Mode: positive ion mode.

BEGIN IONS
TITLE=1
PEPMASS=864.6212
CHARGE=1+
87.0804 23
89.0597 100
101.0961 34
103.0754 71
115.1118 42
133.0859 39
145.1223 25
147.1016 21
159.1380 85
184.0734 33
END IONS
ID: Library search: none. No confident formula. Small ions: 159.1380 C9H19O2+, 147.1016 C7H15O3+, 145.1223 C8H17O2+, 133.0859 C6H13O3+, 115.1118 C7H15O+, 103.0754 C5H11O2+, 101.0961 C6H13O+, 89.0597 C4H9O2+, 87.0804 C5H11O+. Often a marker: 133.0859 (polyethylene glycol unit), 89.0597 (polyethylene glycol unit); isomers are possible. RT 410 s.

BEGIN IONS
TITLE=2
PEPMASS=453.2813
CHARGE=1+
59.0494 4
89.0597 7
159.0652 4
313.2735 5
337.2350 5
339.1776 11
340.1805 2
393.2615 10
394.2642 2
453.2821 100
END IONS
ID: Best ion formula, uncertain: C23H42NaO7+. RT 401 s.
Assigned peaks: 453.2821 = C23H42NaO7+ (precursor); 393.2615 = C21H38NaO5+ loss of C2H4O2; 339.1776 = C16H28NaO6+; 337.2350 = C18H34NaO4+; 313.2735 = C19H37O3+; 159.0652 = C7H11O4+; 89.0597 = C4H9O2+; 59.0494 = C3H7O+

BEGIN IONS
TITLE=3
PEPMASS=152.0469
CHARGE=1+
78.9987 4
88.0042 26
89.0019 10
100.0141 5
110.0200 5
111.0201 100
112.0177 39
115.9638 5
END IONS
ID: Best ion formula, uncertain: C6H11KNO+. This ion alone may not settle the call. Estimated probability 0.82. RT 460 s.
Assigned peaks: 111.0201 = C4H8KO+ loss of C2H3N

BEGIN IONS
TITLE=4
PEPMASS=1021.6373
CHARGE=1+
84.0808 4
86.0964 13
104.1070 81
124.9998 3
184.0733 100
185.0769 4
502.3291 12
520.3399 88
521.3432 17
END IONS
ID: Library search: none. No confident formula. Small ions: 104.1070 C5H14NO+, 86.0964 C5H12N+. Often a marker: 104.1070 (choline); isomers are possible. RT 385 s.

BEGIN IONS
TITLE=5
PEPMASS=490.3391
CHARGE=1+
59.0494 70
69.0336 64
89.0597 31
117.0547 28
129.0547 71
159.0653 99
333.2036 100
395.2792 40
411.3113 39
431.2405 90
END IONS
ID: C25H48NO8+; most likely C25H44O8 as [M+NH4]+. No structure assigned. Estimated probability 0.93. RT 443 s.
Assigned peaks: 411.3113 = C24H43O5+ loss of CH5NO3; 395.2792 = C23H39O5+ loss of C2H9NO3; 159.0653 = C7H11O4+; 129.0547 = C6H9O3+; 117.0547 = C5H9O3+; 89.0597 = C4H9O2+; 69.0336 = C4H5O+; 59.0494 = C3H7O+

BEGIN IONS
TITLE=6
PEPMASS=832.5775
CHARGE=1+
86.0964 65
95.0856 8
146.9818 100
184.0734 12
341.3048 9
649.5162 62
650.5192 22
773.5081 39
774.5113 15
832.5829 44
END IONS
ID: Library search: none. No confident formula. Small ions: 95.0856 C7H11+, 86.0964 C5H12N+. RT 439 s.

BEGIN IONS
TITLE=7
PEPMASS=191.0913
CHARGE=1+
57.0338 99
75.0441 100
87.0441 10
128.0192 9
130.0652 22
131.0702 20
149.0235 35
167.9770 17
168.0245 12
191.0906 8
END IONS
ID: C8H15O5+; most likely C8H14O5 as [M+H]+. No structure assigned. Estimated probability 0.78. RT 377 s.
Assigned peaks: 191.0906 = C8H15O5+ (precursor); 131.0702 = C6H11O3+ loss of C2H4O2; 87.0441 = C4H7O2+; 75.0441 = C3H7O2+; 57.0338 = C3H5O+

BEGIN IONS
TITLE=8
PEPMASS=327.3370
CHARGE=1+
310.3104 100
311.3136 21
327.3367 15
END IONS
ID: Tentatively N-(2-aminoethyl)octadecanamide, CCCCCCCCCCCCCCCCCC(=O)NCCN or a related isomer (C20H42N2O, [M+H]+). Estimated probability 0.67. RT 399 s.
Possible structures for C20H42N2O [M+H]+ (probability): N-(2-aminoethyl)octadecanamide, CCCCCCCCCCCCCCCCCC(=O)NCCN, p=0.67; none of these, p=0.33
Assigned peaks: 327.3367 = C20H43N2O+ (precursor); 310.3104 = C20H40NO+ loss of NH3

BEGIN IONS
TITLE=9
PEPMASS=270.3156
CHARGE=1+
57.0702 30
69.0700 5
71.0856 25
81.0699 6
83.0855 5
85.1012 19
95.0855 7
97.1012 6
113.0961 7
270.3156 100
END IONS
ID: The ion is C18H40N+. A better scan would help confirm this. Estimated probability 0.98. RT 415 s.
Assigned peaks: 270.3156 = C18H40N+ (precursor); 97.1012 = C7H13+; 85.1012 = C6H13+; 83.0855 = C6H11+; 71.0856 = C5H11+; 69.0700 = C5H9+; 57.0702 = C4H9+

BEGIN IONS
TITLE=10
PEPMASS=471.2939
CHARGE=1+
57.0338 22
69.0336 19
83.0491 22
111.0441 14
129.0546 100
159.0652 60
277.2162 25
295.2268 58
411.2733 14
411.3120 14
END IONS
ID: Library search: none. Formula candidates: C25H43O8+, score 0.33. Losses from the precursor: C2H4O2 to 411.2733. Small ions: 159.0652 C7H11O4+, 129.0546 C6H9O3+, 111.0441 C6H7O2+, 83.0491 C5H7O+, 69.0336 C4H5O+, 57.0338 C3H5O+. RT 450 s.

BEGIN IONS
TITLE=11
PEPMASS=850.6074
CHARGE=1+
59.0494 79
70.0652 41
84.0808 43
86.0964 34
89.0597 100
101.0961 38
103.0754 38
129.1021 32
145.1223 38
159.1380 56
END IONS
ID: Best ion formula, uncertain: C41H88NO16+. Estimated probability 0.69. RT 390 s.
Assigned peaks: 159.1380 = C9H19O2+; 145.1223 = C8H17O2+; 103.0754 = C5H11O2+; 101.0961 = C6H13O+; 89.0597 = C4H9O2+; 59.0494 = C3H7O+

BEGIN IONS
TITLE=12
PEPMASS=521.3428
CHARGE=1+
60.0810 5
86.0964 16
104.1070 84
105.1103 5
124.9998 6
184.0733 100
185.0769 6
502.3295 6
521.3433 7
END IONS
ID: Tentatively the lipid LPC 18:2 (C26H50NO7P, [M+H]+). The selected precursor is its M+1 isotope peak. Estimated probability 0.64. RT 390 s.

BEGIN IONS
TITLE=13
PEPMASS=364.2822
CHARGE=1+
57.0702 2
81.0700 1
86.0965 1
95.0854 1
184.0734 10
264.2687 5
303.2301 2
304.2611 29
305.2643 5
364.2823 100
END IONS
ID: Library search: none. No confident formula. Losses from the precursor: C2H4O2 to 304.2611. Small ions: 57.0702 C4H9+. RT 465 s.

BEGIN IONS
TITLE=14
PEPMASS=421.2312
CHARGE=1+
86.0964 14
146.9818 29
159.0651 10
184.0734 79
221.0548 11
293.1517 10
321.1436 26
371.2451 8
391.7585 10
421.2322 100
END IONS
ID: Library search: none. No confident formula. Small ions: 86.0964 C5H12N+. RT 424 s.

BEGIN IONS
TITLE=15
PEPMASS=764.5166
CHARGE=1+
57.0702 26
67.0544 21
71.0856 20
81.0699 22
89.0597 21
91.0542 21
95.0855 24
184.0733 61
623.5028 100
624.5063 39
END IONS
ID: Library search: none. No confident formula. Small ions: 95.0855 C7H11+, 91.0542 C7H7+, 89.0597 C4H9O2+, 81.0699 C6H9+, 71.0856 C5H11+, 67.0544 C5H7+, 57.0702 C4H9+. Often a marker: 91.0542 (benzyl or tropylium), 89.0597 (polyethylene glycol unit); isomers are possible. RT 469 s.

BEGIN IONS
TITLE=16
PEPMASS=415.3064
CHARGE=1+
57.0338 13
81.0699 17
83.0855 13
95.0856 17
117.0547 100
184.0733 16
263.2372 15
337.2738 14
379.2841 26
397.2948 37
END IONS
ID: Best ion formula, uncertain: C23H43O6+. RT 478 s.
Assigned peaks: 397.2948 = C23H41O5+ loss of H2O; 379.2841 = C23H39O4+ loss of 2 H2O; 337.2738 = C21H37O3+ loss of C2H6O3; 263.2372 = C18H31O+; 184.0733 = C9H12O4+•; 117.0547 = C5H9O3+; 95.0856 = C7H11+; 83.0855 = C6H11+; 81.0699 = C6H9+; 57.0338 = C3H5O+

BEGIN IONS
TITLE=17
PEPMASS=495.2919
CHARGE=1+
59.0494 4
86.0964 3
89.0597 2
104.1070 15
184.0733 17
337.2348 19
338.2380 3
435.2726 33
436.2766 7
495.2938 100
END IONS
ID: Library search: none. No confident formula. Small ions: 104.1070 C5H14NO+, 89.0597 C4H9O2+, 86.0964 C5H12N+, 59.0494 C3H7O+. Often a marker: 104.1070 (choline); isomers are possible. RT 426 s.

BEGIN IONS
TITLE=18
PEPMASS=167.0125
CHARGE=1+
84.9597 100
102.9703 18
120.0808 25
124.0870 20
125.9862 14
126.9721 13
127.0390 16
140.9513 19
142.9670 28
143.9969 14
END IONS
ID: Likely inorganic or metal-containing ion. Estimated probability 0.80. RT 412 s.

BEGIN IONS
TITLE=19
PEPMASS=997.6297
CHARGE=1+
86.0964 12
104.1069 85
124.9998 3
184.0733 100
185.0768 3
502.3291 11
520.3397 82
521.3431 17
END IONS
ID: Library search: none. No confident formula. Small ions: 104.1069 C5H14NO+, 86.0964 C5H12N+. Often a marker: 104.1069 (choline); isomers are possible. RT 383 s.

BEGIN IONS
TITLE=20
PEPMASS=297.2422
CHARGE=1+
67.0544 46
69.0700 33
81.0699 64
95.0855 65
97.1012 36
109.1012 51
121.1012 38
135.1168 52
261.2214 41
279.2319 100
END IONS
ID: Tentatively the lipid FA 18:2;O (C18H32O3, [M+H]+). Estimated probability 0.53. RT 422 s.
Assigned peaks: 279.2319 = C18H31O2+ loss of H2O; 261.2214 = C18H29O+ loss of 2 H2O; 135.1168 = C10H15+; 121.1012 = C9H13+; 109.1012 = C8H13+; 97.1012 = C7H13+; 95.0855 = C7H11+; 81.0699 = C6H9+; 69.0700 = C5H9+; 67.0544 = C5H7+

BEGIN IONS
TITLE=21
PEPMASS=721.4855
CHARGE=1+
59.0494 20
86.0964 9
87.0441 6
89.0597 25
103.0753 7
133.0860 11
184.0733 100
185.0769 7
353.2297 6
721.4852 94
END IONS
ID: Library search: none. No confident formula. Small ions: 133.0860 C6H13O3+, 103.0753 C5H11O2+, 89.0597 C4H9O2+, 87.0441 C4H7O2+, 86.0964 C5H12N+, 59.0494 C3H7O+. Often a marker: 89.0597 (polyethylene glycol unit); isomers are possible. RT 469 s.

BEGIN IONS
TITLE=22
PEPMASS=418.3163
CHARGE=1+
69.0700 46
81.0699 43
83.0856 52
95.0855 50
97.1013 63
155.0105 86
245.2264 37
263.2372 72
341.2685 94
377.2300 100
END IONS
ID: C22H44NO6+; most likely C22H40O6 as [M+NH4]+. No structure assigned. Estimated probability 0.96. RT 459 s.
Possible structures for C22H40O6 [M+NH4]+ (probability): 9,10-diacetyloxyoctadecanoic acid, CCCCCCCCC(OC(C)=O)C(CCCCCCCC(=O)O)OC(C)=O, p=0.15; CCCCCCCCCCCCCCCC(OC(C)=O)C(OC(C)=O)C(=O)O (in silico), p=0.03; none of these, p=0.82
Assigned peaks: 341.2685 = C20H37O4+ loss of C2H7NO2; 97.1013 = C7H13+; 95.0855 = C7H11+; 83.0856 = C6H11+; 81.0699 = C6H9+; 69.0700 = C5H9+

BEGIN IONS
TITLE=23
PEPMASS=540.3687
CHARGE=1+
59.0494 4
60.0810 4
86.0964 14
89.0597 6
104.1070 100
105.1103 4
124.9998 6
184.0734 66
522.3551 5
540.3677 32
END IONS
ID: C26H55NO8P+; most likely C26H54NO8P as [M+H]+. No structure assigned. Estimated probability 0.93. RT 400 s.
Assigned peaks: 540.3677 = C26H55NO8P+ (precursor); 522.3551 = C26H53NO7P+ loss of H2O; 184.0734 = C5H15NO4P+; 124.9998 = C2H6O4P+; 104.1070 = C5H14NO+; 89.0597 = C4H9O2+; 86.0964 = C5H12N+; 60.0810 = C3H10N+; 59.0494 = C3H7O+

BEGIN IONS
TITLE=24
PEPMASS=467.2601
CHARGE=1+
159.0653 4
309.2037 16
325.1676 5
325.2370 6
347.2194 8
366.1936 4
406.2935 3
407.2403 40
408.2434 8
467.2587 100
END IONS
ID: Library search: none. No confident formula. Losses from the precursor: C2H4O2 to 407.2403. Small ions: 159.0653 C7H11O4+. RT 475 s.

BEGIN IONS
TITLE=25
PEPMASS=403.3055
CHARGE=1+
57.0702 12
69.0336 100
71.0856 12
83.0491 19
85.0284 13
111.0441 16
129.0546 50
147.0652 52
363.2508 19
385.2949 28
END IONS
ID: Tentatively Span 40, CCCCCCCCCCCCCCCC(=O)OCC(O)C1OCC(O)C1O or a related isomer (C22H42O6, [M+H]+). Likely class: Fatty Acyls. Estimated probability 0.65. RT 473 s.
Possible structures (probability): Span 40, CCCCCCCCCCCCCCCC(=O)OCC(O)C1OCC(O)C1O as [M+H]+, p=0.65; CCCCCCCCCCCCCCCC(=O)OC(C(O)CO)C(O)C(O)CO as [M+H-H2O]+, p=0.07; CCCCCCCCCCCCCCCC(=O)OC(CO)C(O)C(O)C(O)CO as [M+H-H2O]+, p=0.06; 2,3,4,5,6-pentahydroxyhexyl hexadecanoate, CCCCCCCCCCCCCCCC(=O)OCC(O)C(O)C(O)C(O)CO as [M+H-H2O]+, p=0.05; CCCCCCCCCCCCCCCC(=O)OC(CO)C1OCC(O)C1O as [M+H]+, p=0.04; none of these, p=0.13
Assigned peaks: 385.2949 = C22H41O5+ loss of H2O; 147.0652 = C6H11O4+; 129.0546 = C6H9O3+; 111.0441 = C6H7O2+; 85.0284 = C4H5O2+; 83.0491 = C5H7O+; 71.0856 = C5H11+; 69.0336 = C4H5O+; 57.0702 = C4H9+

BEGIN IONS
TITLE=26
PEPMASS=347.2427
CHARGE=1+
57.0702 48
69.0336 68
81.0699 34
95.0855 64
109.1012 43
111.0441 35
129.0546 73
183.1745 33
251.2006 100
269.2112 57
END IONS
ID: Tentatively Sorbitan monolaurate, CCCCCCCCCCCC(=O)OCC(O)C1OCC(O)C1O or a related isomer (C18H34O6, [M+H]+). Estimated probability 0.51. RT 374 s.
Possible structures (probability): Sorbitan monolaurate, CCCCCCCCCCCC(=O)OCC(O)C1OCC(O)C1O as [M+H]+, p=0.43; CCCCCCCCCCCC(=O)OC(CO)C1OCC(O)C1O as [M+H]+, p=0.09; CCCCCCCCCCCC(=O)OC(CO)C(O)C(O)C(O)CO as [M+H-H2O]+, p=0.08; (3,4,5-trihydroxyoxan-2-yl)methyl dodecanoate, CCCCCCCCCCCC(=O)OCC1OCC(O)C(O)C1O as [M+H]+, p=0.05; [(2R,3R,4R,5S)-2,3,4,5,6-pentahydroxyhexyl] dodecanoate, CCCCCCCCCCCC(=O)OCC(O)C(O)C(O)C(O)CO as [M+H-H2O]+, p=0.05; none of these, p=0.30
Assigned peaks: 269.2112 = C16H29O3+ loss of C2H6O3; 251.2006 = C16H27O2+ loss of C2H8O4; 183.1745 = C12H23O+; 129.0546 = C6H9O3+; 111.0441 = C6H7O2+; 109.1012 = C8H13+; 95.0855 = C7H11+; 81.0699 = C6H9+; 69.0336 = C4H5O+; 57.0702 = C4H9+

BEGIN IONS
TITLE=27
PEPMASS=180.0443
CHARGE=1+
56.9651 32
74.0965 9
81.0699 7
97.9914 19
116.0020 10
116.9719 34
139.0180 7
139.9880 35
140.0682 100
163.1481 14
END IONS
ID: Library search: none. No confident formula. RT 382 s.

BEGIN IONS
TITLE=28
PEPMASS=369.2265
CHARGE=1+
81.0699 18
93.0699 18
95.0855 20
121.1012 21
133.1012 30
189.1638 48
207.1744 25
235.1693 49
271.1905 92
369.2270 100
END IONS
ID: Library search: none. Formula candidates: C20H33O6+, score 0.78. Assuming C20H33O6+: peaks explained: 271.1905 C15H27O4+, 235.1693 C15H23O2+, 207.1744 C14H23O+, 189.1638 C14H21+, 133.1012 C10H13+, 121.1012 C9H13+, 95.0855 C7H11+, 93.0699 C7H9+, 81.0699 C6H9+. Losses from the precursor: C6H10O5 to 207.1744, C6H12O6 to 189.1638. RT 401 s.

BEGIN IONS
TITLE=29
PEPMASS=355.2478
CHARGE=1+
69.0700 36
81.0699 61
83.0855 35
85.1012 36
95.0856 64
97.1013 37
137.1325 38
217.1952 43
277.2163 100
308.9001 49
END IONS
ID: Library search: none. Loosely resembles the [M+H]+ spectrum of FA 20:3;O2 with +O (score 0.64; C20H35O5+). Formula candidates: C20H35O5+, score 0.69. Assuming C20H35O5+: fragment formulas: 277.2163 C18H29O2+, 217.1952 C16H25+, 137.1325 C10H17+, 97.1013 C7H13+, 95.0856 C7H11+, 85.1012 C6H13+, 83.0855 C6H11+, 81.0699 C6H9+, 69.0700 C5H9+. RT 463 s.

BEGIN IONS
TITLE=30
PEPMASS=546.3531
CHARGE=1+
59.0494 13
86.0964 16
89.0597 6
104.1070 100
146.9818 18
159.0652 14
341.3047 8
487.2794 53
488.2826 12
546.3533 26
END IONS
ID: C26H54NNaO7P+; most likely C26H54NO7P as [M+Na]+. No structure assigned. Estimated probability 0.96. RT 439 s.
Assigned peaks: 546.3533 = C26H54NNaO7P+ (precursor); 487.2794 = C23H45NaO7P+ loss of C3H9N; 341.3047 = C21H41O3+; 159.0652 = C7H11O4+; 146.9818 = C2H5NaO4P+; 104.1070 = C5H14NO+; 86.0964 = C5H12N+; 59.0494 = C3H7O+

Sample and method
Organism or sample type: Baboon
MS platform: Q Exactive
Study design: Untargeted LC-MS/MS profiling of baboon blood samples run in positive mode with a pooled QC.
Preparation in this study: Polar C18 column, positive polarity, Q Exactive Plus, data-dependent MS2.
Material: blood
Method: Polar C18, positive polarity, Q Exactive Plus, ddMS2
Dataset: UTEP Baboon Blood Polar-C18 Positive-Polarity QExactivePlus ddMS2
MassIVE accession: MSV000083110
